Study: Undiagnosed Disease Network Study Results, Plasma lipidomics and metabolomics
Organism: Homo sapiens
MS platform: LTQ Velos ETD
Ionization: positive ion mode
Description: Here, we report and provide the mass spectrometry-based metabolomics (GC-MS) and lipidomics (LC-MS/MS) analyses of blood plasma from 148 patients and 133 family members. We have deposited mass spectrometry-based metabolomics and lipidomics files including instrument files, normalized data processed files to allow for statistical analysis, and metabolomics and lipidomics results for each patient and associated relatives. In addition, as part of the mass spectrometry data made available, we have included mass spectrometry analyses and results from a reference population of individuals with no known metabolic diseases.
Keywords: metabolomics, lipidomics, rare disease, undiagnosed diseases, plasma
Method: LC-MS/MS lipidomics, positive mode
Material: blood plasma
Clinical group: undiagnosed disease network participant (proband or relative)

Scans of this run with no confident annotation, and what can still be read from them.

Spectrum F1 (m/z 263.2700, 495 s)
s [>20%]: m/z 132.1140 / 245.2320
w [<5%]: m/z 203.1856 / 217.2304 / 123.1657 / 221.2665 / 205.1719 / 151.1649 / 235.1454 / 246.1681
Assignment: Ion formula probably C14H35N2O2+. This scan alone may not settle the call.

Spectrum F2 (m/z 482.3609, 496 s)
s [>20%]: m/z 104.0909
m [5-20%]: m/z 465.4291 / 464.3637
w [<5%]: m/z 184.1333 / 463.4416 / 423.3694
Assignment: Ion formula C24H53NO6P+; adduct and structure open. This scan alone may not settle the call.

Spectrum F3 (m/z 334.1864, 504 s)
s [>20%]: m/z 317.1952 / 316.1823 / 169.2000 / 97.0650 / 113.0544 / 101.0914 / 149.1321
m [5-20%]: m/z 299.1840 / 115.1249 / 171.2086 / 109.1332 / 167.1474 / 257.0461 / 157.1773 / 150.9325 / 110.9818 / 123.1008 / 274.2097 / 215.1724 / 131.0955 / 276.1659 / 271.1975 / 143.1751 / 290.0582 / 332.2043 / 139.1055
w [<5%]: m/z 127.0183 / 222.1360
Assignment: By mass alone: 97.0650 C6H9O+.

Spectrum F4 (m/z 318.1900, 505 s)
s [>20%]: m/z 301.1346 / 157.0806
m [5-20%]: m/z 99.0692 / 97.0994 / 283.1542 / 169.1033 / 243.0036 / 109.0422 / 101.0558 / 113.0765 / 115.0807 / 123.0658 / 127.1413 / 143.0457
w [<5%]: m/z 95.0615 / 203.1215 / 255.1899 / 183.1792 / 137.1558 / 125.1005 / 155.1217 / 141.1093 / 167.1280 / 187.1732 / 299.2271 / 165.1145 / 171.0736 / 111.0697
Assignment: Ion formula probably C15H28NO6+. This scan alone may not settle the call. Much of the strong signal is not assigned to this ion.

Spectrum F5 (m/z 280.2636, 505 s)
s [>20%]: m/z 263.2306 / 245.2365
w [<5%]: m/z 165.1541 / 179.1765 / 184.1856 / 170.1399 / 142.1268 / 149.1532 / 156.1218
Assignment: Ion formula C18H34NO+; adduct and structure open. This scan alone may not settle the call. Much of the strong signal is not assigned to this ion.

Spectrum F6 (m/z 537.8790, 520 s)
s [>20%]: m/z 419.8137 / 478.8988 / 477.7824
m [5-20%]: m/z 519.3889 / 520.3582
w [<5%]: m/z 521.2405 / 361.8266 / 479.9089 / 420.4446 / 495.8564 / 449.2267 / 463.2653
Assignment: Likely inorganic or metal-containing ion. This scan alone may not settle the call.

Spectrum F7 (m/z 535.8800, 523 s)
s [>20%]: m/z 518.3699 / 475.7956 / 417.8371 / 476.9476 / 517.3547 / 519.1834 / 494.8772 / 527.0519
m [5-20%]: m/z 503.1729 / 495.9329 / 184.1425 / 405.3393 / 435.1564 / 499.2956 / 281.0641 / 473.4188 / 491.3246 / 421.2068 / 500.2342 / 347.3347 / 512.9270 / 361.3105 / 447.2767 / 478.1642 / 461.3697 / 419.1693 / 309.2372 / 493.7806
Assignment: Likely inorganic or metal-containing ion. This scan alone may not settle the call.

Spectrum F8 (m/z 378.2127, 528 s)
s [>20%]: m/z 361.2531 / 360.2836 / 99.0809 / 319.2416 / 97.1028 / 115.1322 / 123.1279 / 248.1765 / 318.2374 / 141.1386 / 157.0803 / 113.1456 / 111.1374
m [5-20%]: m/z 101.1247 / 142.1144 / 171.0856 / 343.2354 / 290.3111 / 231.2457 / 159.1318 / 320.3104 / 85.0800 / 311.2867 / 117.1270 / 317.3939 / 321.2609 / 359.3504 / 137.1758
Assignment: By mass alone: 141.1386 C8H17N2+, 117.1270 C7H17O+, 99.0809 C6H11O+.

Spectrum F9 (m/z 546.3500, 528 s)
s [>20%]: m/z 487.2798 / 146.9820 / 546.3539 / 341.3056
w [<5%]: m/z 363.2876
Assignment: Probably LPC 18:0, C26H54NO7P, as [M+Na]+.
Peak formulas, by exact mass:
546.3539 C26H54NNaO7P+ precursor
487.2798 C23H45NaO7P+ loss of C3H9N
341.3056 C21H41O3+
146.9820 C2H5NaO4P+

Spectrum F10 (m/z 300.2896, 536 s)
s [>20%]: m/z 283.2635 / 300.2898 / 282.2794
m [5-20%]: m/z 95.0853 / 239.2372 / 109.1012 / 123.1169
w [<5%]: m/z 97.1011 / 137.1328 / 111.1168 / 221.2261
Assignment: Likely Palmitoylethanolamide, CCCCCCCCCCCCCCCC(=O)NCCO or a close isomer (C18H37NO2, [M+H]+). Likely class: Organonitrogen compounds.
Ranked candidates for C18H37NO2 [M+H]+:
0.75 Palmitoylethanolamide, CCCCCCCCCCCCCCCC(=O)NCCO
0.04 2-aminoethyl hexadecanoate, CCCCCCCCCCCCCCCC(=O)OCCN
0.21 none of these
Peak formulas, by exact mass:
300.2898 C18H38NO2+ precursor
283.2635 C18H35O2+ loss of NH3
282.2794 C18H36NO+ loss of H2O
239.2372 C16H31O+ loss of C2H7NO
123.1169 C9H15+ loss of C9H23NO2
109.1012 C8H13+ loss of C10H25NO2
95.0853 C7H11+

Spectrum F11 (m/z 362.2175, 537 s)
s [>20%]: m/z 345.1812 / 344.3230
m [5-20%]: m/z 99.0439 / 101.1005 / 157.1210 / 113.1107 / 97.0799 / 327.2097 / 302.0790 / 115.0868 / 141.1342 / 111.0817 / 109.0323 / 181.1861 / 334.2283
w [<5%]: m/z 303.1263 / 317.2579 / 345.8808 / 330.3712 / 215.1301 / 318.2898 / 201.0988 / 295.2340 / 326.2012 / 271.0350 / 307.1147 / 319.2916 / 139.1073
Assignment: By mass alone: 115.0868 C5H11N2O+, 99.0439 C5H7O2+.

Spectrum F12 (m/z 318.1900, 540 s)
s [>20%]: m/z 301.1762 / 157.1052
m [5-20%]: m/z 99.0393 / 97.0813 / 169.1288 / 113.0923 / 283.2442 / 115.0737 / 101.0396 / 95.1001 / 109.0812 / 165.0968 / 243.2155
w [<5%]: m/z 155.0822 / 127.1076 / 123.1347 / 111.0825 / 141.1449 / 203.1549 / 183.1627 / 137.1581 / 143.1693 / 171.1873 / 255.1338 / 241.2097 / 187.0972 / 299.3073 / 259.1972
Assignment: Ion formula C15H28NO6+; adduct and structure open. This scan alone may not settle the call. Much of the strong signal is not assigned to this ion.

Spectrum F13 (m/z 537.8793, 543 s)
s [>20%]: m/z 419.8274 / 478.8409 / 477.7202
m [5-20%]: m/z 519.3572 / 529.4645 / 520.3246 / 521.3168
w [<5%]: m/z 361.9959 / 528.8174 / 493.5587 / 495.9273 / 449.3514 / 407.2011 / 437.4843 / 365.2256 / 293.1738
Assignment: Likely inorganic or metal-containing ion. This scan alone may not settle the call.

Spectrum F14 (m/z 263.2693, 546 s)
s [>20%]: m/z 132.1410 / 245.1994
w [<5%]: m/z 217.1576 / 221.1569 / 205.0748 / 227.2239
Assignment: Ion formula probably C14H35N2O2+. This scan alone may not settle the call. Much of the strong signal is not assigned to this ion.

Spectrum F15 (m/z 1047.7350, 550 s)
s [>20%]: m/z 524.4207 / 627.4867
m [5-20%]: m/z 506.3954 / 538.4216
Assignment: Ion formula C52H109N2O14P2+; adduct and structure open. This scan alone may not settle the call. Much of the strong signal is not assigned to this ion.

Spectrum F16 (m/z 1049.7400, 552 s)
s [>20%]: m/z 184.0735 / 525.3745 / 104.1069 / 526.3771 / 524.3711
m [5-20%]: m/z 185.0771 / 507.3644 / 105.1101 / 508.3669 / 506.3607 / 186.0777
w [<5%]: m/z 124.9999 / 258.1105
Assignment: Ion formula C52H109N2O14P2+; adduct and structure open. The selected precursor is its M+2 isotope peak.

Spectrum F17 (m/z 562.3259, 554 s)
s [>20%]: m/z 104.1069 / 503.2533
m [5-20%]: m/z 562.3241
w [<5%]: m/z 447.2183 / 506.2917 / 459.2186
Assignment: Tentatively the lipid LPC 18:0 (C26H54NO7P, [M+K]+).
Peak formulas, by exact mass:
562.3241 C26H54KNO7P+ precursor
503.2533 C23H45KO7P+ loss of C3H9N
104.1069 C5H14NO+

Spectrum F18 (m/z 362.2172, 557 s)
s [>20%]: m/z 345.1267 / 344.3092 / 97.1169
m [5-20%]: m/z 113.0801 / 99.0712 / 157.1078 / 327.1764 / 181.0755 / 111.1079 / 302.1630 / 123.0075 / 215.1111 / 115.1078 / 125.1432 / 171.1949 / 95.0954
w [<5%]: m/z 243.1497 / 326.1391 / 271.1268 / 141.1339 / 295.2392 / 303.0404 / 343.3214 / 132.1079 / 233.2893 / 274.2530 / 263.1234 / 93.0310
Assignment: Ion formula C17H32NO7+; adduct and structure open. This scan alone may not settle the call.

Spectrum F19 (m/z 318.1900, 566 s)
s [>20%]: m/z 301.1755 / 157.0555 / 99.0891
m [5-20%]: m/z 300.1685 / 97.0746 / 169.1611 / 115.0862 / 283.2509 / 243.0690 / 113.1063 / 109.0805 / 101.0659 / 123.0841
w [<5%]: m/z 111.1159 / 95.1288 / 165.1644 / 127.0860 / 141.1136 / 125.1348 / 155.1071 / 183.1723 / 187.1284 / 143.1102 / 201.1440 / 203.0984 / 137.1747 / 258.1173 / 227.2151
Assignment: Ion formula C15H28NO6+; adduct and structure open. This scan alone may not settle the call. Much of the strong signal is not assigned to this ion.
